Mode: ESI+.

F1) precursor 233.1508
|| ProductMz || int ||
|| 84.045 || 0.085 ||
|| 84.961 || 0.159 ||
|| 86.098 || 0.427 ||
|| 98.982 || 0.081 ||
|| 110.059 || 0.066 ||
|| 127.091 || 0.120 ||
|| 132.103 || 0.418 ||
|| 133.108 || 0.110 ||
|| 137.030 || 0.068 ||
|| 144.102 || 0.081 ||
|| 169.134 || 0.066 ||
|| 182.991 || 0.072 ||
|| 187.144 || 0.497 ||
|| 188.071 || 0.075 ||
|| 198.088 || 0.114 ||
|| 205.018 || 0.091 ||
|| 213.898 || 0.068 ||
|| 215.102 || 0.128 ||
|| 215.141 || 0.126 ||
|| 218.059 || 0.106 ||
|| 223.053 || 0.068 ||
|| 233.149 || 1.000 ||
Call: Losses from the precursor: H2O to 215.141, CH2O2 + H2O to 169.134. By mass alone: 169.134 C9H17N2O+, 132.103 C6H14NO2+, 84.045 C4H6NO+. No confident formula. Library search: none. It comes off at 39 s.

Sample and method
Organism: Homo sapiens
Mass spectrometer: maXis
Sample: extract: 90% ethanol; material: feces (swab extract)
Data set: AMG 500 09202016
MassIVE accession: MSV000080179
